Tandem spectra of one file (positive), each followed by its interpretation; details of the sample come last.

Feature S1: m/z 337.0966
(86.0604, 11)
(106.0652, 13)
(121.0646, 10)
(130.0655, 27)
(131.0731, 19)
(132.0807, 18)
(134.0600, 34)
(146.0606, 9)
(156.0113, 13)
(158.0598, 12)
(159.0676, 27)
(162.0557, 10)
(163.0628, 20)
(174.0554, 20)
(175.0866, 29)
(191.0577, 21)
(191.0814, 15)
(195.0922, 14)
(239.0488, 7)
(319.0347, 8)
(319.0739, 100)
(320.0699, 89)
Tentative composition C14H17N4O4S+. RT = 2.3 min.
Peak assignments: 86.0604 C4H8NO+ | 106.0652 C7H8N+ | 121.0646 C8H9O+ | 130.0655 C9H8N+ | 131.0731 C9H9N+• | 132.0807 C9H10N+ | 134.0600 C8H8NO+ | 146.0606 C9H8NO+ | 156.0113 C6H6NO2S+ | 158.0598 C10H8NO+ | 159.0676 C8H7N4+ | 162.0557 C9H8NO2+ | 174.0554 C10H8NO2+ | 175.0866 C10H11N2O+ | 191.0577 C8H7N4O2+ | 191.0814 C10H11N2O2+ | 239.0488 C10H11N2O3S+ | 320.0699 C14H14N3O4S+

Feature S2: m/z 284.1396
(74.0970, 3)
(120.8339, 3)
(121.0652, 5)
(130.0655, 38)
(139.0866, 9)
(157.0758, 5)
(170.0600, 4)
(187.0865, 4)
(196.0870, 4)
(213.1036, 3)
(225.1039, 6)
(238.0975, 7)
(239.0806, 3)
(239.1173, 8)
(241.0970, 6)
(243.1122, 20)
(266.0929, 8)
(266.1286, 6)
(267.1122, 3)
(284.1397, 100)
Tentative composition C16H18N3O2+. RT = 2.3 min.
Peak assignments: 74.0970 C4H12N+ | 121.0652 C8H9O+ | 130.0655 C9H8N+ | 139.0866 C7H11N2O+ | 157.0758 C10H9N2+ | 170.0600 C11H8NO+ | 187.0865 C11H11N2O+ | 196.0870 C12H10N3+ | 213.1036 C13H13N2O+ | 238.0975 C14H12N3O+ | 241.0970 C14H13N2O2+ | 266.1286 C16H16N3O+ | 284.1397 precursor

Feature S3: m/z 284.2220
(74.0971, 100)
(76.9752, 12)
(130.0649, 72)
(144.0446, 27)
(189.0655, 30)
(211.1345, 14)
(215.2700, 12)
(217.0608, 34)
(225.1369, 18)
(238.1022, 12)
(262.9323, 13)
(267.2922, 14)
Tentative composition C16H30NO3+. This scan alone may not settle the call. RT = 3.0 min

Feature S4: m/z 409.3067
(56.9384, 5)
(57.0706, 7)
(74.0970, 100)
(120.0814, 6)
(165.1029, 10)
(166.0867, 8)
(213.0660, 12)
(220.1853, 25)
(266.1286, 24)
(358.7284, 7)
Formula candidates: C23H41N2O4+ 0.56. Top candidate: [M+H]+ of C23H40N2O4. If C23H41N2O4+: main product ions: 166.0867 C9H12NO2+, 165.1029 C9H13N2O+, 120.0814 C8H10N+, 74.0970 C4H12N+, 57.0706 C4H9+. RT = 3.4 min

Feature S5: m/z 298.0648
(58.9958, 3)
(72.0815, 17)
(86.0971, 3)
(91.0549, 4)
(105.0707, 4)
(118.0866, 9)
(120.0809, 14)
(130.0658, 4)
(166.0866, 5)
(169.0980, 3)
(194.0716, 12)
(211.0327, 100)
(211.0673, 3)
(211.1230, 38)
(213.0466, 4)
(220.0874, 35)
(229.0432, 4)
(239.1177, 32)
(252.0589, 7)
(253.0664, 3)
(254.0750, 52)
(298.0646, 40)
Tentative composition C15H12N3O2S+. RT = 3.7 min.
Peak assignments: 130.0658 C9H8N+ | 194.0716 C12H8N3+ | 211.0327 C12H7N2S+ | 220.0874 C14H10N3+ | 229.0432 C12H9N2OS+ | 252.0589 C14H10N3S+ | 254.0750 C14H12N3S+ | 298.0646 precursor

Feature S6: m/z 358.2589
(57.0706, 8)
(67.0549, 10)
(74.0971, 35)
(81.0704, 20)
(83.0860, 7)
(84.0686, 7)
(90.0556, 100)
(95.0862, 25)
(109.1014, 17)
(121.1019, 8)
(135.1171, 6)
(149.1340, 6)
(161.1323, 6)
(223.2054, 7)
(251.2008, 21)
C19H36NO5+; most likely C19H35NO5 as [M+H]+. No structure assigned. Class: Carboxylic acids and derivatives. RT = 4.0 min.
Structure candidates for C19H35NO5 [M+H]+, most likely first: 0.06 16-[[(1S)-1-carboxyethyl]amino]-16-oxohexadecanoic acid, CC(NC(=O)CCCCCCCCCCCCCCC(=O)O)C(=O)O (in silico) | 0.06 CC(NC(=O)CCCCCCCCC(=O)CCCCCCO)C(=O)O (in silico) | 0.88 something else
Peak assignments: 57.0706 C4H9+ | 67.0549 C5H7+ | 74.0971 C4H12N+ | 81.0704 C6H9+ | 83.0860 C6H11+ | 90.0556 C3H8NO2+ | 95.0862 C7H11+ | 109.1014 C8H13+ | 121.1019 C9H13+ | 135.1171 C10H15+ | 161.1323 C12H17+ | 223.2054 C15H27O+ | 251.2008 C16H27O2+

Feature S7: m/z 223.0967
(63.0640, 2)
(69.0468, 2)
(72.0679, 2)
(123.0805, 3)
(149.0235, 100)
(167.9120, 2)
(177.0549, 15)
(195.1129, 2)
[M+H]+ of C12H14O4, probably Diethyl phthalate, CCOC(=O)c1ccccc1C(=O)OCC. RT = 4.1 min.
Structure candidates for C12H14O4 [M+H]+, most likely first: 0.84 Diethyl phthalate, CCOC(=O)c1ccccc1C(=O)OCC | 0.16 something else
Peak assignments: 149.0235 C8H5O3+ | 177.0549 C10H9O3+

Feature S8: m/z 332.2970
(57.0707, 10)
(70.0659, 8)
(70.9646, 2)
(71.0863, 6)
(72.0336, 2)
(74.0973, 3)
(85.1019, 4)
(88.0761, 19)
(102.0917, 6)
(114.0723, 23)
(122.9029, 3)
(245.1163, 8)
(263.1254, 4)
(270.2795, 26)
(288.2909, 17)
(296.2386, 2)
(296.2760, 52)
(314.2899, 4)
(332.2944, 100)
Losses from the precursor: 2 H2O to 296.2760. By mass alone: 102.0917 C5H12NO+, 88.0761 C4H10NO+. RT = 4.4 min

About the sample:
Species: Bacillus subtilis
Treatment: sulfamethoxazole
Project: ChemProp2-Xenobiotic Metabolism
Keywords: xenobiotic, sulfamethoxazole, sulfadimethoxine, asulam
